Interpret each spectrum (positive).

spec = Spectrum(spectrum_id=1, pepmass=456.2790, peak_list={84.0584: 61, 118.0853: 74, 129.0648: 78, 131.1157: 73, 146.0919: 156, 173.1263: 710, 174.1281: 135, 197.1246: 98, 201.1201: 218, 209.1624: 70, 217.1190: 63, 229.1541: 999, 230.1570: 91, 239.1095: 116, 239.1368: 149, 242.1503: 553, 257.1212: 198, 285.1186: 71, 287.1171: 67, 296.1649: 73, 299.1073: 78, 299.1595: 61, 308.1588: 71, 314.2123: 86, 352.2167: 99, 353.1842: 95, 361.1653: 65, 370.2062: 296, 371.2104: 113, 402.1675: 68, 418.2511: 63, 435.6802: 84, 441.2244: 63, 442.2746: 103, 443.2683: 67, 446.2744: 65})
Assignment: Fragments with one fitting formula: 129.0648 C5H9N2O2+, 118.0853 C5H12NO2+. tR 4.3 min.

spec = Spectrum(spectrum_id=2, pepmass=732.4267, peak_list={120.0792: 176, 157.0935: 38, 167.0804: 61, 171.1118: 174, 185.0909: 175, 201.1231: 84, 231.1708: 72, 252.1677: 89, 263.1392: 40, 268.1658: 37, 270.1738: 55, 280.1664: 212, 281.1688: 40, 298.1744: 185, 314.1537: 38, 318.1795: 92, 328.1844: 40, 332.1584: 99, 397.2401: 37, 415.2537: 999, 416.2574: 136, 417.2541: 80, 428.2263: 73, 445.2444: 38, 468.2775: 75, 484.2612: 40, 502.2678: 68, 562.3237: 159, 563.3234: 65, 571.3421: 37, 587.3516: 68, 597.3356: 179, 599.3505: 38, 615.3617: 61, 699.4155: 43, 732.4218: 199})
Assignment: Ion C36H58N7O9+, likely [M+H]+ of C36H57N7O9; structure open. tR 4.2 min.
Peaks: 120.0792 C8H10N+; 167.0804 C8H11N2O2+; 171.1118 C8H15N2O2+; 185.0909 C8H13N2O3+; 280.1664 C17H20N4+•; 318.1795 C17H24N3O3+; 328.1844 C15H26N3O5+; 417.2541 C15H37N4O9+; 468.2775 C22H38N5O6+; 562.3237 C33H44N3O5+; 597.3356 C31H45N6O6+; 732.4218 C36H58N7O9+ (precursor)

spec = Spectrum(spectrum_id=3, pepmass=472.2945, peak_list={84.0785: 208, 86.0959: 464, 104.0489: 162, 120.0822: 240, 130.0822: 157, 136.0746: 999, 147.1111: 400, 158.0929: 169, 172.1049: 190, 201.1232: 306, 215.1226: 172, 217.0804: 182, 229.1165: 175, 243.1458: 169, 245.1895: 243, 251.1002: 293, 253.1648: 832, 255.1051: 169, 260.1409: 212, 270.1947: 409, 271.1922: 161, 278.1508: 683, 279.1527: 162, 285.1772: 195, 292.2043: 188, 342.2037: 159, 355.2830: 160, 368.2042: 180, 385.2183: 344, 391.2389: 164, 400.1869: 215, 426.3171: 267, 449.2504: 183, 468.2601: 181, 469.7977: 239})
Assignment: Fragments with one fitting formula: 136.0746 C8H10NO+, 104.0489 C7H6N+, 86.0959 C5H12N+. tR 4.2 min.

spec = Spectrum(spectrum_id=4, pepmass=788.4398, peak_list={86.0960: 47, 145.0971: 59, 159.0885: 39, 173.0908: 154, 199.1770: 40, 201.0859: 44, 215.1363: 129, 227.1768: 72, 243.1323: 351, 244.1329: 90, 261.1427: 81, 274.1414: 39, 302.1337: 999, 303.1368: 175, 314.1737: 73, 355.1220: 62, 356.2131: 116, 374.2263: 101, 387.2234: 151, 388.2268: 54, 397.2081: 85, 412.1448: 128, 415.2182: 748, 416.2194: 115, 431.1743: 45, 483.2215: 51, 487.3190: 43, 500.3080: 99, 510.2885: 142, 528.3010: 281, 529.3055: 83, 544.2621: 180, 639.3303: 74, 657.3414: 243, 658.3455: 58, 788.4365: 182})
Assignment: Ion C35H62N7O13+, likely [M+H]+ of C35H61N7O13; structure open. A better scan would help confirm this. tR 4.1 min.
Peaks: 86.0960 C5H12N+; 145.0971 C6H13N2O2+; 173.0908 C7H13N2O3+; 201.0859 C8H13N2O4+; 243.1323 C11H19N2O4+; 261.1427 C11H21N2O5+; 314.1737 C19H24NO3+; 483.2215 C13H35N6O13+; 500.3080 C28H42N3O5+; 639.3303 C29H47N6O10+; 788.4365 C35H62N7O13+ (precursor)

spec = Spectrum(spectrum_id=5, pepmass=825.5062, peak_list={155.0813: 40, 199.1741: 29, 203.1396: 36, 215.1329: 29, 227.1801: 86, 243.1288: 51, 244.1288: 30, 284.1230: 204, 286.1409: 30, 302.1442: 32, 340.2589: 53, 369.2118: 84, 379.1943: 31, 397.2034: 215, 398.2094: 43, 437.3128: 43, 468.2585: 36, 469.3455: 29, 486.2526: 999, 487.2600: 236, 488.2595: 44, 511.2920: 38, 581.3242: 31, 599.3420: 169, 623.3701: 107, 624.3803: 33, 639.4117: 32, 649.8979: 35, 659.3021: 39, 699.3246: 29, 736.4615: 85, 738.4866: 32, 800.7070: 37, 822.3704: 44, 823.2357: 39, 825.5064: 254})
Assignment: Ion formula probably C39H69N8O11+. tR 4.1 min.
Peaks: 397.2034 C17H33O10+; 437.3128 C28H41N2O2+; 486.2526 C21H36N5O8+; 599.3420 C34H49NO8+•; 825.5064 C39H69N8O11+ (precursor)

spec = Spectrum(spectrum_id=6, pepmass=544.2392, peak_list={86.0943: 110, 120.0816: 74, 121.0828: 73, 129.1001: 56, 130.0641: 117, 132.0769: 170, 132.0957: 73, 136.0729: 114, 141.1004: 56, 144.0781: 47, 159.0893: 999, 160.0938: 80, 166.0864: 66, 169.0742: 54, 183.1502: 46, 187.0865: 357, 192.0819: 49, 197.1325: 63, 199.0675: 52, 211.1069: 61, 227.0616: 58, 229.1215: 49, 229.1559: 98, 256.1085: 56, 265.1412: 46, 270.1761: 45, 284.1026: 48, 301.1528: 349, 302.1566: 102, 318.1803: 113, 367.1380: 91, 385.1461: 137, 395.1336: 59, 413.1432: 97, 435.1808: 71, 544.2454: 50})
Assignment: Ion C26H34N5O8+, likely [M+H]+ of C26H33N5O8; structure open. tR 4.2 min.

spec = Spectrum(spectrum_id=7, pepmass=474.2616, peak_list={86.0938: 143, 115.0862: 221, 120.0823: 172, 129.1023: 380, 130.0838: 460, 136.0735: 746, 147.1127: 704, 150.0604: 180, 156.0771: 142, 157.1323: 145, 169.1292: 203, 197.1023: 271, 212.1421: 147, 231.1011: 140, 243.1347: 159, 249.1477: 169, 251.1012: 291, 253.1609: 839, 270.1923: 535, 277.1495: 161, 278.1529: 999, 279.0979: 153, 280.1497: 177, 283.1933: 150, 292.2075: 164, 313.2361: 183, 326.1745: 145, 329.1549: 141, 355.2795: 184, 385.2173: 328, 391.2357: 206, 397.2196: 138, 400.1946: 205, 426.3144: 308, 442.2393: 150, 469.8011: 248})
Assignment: Fragments with one fitting formula: 157.1323 C8H17N2O+, 115.0862 C5H11N2O+. tR 4.2 min.

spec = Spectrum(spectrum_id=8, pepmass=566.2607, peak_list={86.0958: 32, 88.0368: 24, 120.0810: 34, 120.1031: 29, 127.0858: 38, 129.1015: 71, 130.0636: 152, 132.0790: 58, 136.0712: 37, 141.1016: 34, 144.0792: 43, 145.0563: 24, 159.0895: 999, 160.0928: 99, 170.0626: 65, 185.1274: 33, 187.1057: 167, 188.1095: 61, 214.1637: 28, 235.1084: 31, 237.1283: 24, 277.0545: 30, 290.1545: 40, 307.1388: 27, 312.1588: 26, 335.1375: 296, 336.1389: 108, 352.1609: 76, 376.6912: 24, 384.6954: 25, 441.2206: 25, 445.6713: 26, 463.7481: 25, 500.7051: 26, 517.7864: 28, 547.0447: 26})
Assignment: Ion C29H36N5O7+, likely [M+H]+ of C29H35N5O7; structure open. tR 4.2 min.

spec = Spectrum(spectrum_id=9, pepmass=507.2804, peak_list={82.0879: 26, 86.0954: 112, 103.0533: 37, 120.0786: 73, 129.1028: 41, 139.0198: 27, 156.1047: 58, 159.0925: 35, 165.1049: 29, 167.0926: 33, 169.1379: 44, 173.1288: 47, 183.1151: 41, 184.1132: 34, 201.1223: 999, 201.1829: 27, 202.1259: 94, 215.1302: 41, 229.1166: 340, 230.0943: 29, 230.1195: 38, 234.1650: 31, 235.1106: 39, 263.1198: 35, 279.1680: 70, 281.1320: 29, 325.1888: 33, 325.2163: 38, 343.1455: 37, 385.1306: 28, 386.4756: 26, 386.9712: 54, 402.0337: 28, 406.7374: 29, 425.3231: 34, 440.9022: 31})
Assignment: Tentatively CC(C)CC(NC(=O)C(NC(=O)C(N)CCC(=O)O)C(C)C)C(=O)NC(Cc1ccccc1)C(=O)O or a related isomer (C25H38N4O7, [M+H]+). tR 4.2 min.
Peaks: 86.0954 C5H12N+; 183.1151 C14H15+; 201.1223 C9H17N2O3+; 229.1166 C10H17N2O4+; 279.1680 C15H23N2O3+

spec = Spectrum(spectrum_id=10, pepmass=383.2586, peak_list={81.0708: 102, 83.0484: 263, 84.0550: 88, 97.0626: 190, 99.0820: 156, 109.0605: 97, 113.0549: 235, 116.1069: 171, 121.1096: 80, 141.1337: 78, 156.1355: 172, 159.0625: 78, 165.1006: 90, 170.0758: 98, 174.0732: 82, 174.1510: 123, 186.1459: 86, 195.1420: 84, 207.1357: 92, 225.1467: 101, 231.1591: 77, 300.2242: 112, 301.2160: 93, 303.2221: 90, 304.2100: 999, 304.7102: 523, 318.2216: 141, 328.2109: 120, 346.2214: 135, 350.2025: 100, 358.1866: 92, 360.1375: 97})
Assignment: Fragments with one fitting formula: 84.0550 C3H6N3+, 83.0484 C5H7O+. tR 4.1 min.

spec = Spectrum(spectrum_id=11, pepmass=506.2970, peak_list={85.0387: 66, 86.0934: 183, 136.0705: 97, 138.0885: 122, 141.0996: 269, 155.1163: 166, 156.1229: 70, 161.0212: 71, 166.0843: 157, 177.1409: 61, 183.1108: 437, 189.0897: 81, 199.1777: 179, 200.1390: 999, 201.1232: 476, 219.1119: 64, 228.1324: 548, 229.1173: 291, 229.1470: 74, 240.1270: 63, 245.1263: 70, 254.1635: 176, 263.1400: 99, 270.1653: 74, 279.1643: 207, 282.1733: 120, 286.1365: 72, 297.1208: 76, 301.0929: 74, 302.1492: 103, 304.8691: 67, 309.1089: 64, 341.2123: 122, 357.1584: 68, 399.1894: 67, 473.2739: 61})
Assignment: Ion formula probably C25H40N5O6+. tR 4.2 min.
Peaks: 85.0387 C3H5N2O+; 136.0705 C3H10N3O3+; 138.0885 C6H10N4+•; 155.1163 C8H15N2O+; 156.1229 C6H14N5+; 166.0843 C9H12NO2+; 183.1108 C9H15N2O2+; 189.0897 C12H13O2+; 219.1119 C12H15N2O2+; 228.1324 C10H18N3O3+; 229.1173 C10H17N2O4+; 245.1263 C14H17N2O2+; 254.1635 C16H20N3+; 279.1643 C10H23N4O5+; 302.1492 C18H22O4+•; 399.1894 C22H27N2O5+

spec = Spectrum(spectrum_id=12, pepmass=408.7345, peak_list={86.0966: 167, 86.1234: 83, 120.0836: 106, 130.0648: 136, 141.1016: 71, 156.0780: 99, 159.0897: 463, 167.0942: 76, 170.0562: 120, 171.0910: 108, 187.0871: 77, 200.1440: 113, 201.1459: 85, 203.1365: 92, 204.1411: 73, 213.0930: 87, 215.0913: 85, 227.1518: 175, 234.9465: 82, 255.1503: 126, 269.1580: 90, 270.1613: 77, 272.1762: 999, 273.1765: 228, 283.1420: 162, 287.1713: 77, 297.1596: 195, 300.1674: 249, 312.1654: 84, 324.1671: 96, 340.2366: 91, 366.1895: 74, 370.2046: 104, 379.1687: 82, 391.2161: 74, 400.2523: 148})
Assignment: Fragments with one fitting formula: 171.0910 C11H11N2+, 141.1016 C7H13N2O+, 130.0648 C9H8N+. tR 4.2 min.

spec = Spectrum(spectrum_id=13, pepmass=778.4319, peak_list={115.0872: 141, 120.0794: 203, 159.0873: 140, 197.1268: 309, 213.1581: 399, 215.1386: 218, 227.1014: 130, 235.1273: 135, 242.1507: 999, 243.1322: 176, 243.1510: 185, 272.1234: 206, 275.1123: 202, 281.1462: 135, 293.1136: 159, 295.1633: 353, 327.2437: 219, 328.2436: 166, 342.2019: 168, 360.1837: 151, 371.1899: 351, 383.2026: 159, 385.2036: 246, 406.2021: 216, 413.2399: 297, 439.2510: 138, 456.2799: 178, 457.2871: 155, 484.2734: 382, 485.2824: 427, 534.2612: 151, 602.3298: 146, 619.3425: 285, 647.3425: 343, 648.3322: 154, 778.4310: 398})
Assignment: Ion C37H60N7O11+, likely [M+H]+ of C37H59N7O11; structure open. A better scan would help confirm this. tR 4.1 min.
Peaks: 120.0794 C8H10N+; 159.0873 C5H11N4O2+; 197.1268 C10H17N2O2+; 213.1581 C11H21N2O2+; 235.1273 C9H19N2O5+; 242.1507 C14H18N4+•; 243.1322 C11H19N2O4+; 272.1234 C12H14N7O+; 275.1123 C13H15N4O3+; 281.1462 C12H19N5O3+•; 295.1633 C15H23N2O4+; 328.2436 C14H30N7O2+; 342.2019 C17H24N7O+; 360.1837 C13H30NO10+; 385.2036 C16H33O10+; 406.2021 C14H28N7O7+; 413.2399 C24H33N2O4+; 457.2871 C23H41N2O7+; 534.2612 C23H40N3O11+; 647.3425 C27H49N7O11+•; 778.4310 C37H60N7O11+ (precursor)

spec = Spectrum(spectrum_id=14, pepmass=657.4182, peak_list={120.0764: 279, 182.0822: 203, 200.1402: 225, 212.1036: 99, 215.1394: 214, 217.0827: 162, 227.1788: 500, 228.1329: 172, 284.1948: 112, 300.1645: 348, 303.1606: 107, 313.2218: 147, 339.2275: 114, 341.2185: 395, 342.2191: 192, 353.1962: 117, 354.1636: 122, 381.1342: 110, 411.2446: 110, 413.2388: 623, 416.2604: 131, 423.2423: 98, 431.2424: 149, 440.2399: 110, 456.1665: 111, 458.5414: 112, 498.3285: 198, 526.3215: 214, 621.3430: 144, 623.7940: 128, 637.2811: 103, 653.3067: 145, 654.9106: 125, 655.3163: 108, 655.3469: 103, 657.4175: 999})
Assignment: Ion formula probably C31H57N6O9+. A better scan would help confirm this. tR 4.3 min.
Peaks: 120.0764 C3H10N3O2+; 182.0822 C12H10N2+•; 215.1394 C13H17N3+•; 227.1788 C17H23+; 228.1329 C10H18N3O3+; 284.1948 C14H26N3O3+; 300.1645 C12H22N5O4+; 303.1606 C7H23N6O7+; 313.2218 C15H29N4O3+; 339.2275 C19H27N6+; 353.1962 C22H27NO3+•; 354.1636 C16H24N3O6+; 381.1342 C11H21N6O9+; 413.2388 C21H35NO7+•; 416.2604 C21H38NO7+; 423.2423 C17H35N4O8+; 431.2424 C14H35N6O9+; 498.3285 C29H44N3O4+; 657.4175 C31H57N6O9+ (precursor)

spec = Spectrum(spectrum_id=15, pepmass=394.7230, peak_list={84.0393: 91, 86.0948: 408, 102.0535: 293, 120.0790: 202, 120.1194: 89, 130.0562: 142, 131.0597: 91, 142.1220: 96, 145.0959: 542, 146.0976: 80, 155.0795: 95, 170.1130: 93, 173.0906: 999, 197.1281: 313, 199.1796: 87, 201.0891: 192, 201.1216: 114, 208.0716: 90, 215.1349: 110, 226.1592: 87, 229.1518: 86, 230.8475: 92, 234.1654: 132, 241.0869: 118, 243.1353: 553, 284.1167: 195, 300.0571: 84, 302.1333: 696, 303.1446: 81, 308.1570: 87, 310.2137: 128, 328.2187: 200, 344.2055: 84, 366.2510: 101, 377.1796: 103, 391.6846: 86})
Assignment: Fragments with one fitting formula: 173.0906 C7H13N2O3+, 145.0959 C6H13N2O2+, 142.1220 C8H16NO+, 131.0597 C8H7N2+. tR 4.1 min.

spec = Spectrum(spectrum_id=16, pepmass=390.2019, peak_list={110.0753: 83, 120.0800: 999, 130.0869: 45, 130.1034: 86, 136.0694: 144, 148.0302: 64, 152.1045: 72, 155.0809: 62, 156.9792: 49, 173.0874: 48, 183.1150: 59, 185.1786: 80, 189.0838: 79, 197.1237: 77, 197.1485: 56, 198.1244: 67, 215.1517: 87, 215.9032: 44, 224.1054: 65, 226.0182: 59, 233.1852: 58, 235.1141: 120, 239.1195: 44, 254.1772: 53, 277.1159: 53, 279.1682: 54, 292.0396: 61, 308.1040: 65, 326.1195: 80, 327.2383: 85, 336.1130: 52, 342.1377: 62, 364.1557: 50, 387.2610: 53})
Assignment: Ion formula probably C20H28N3O5+. tR 4.1 min.
Possible structures for C20H29N3O6 [M+H-H2O]+ (probability): 16% Phe-Glu-Ile, CCC(C)C(NC(=O)C(CCC(=O)O)NC(=O)C(N)Cc1ccccc1)C(=O)O; 84% other
Peaks: 120.0800 C8H10N+; 155.0809 C7H11N2O2+; 183.1150 C14H15+; 224.1054 C15H14NO+; 277.1159 C14H17N2O4+; 279.1682 C15H23N2O3+

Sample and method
Sample origin: Homo sapiens
Mass spectrometer: maXis
Extract: ethyl acetate and methanol
Method: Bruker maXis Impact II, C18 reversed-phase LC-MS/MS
Material: sputum
Clinical group: cystic fibrosis
Project: Longitudinal CF Sputum Samples
Keywords: Cystic Fibrosis
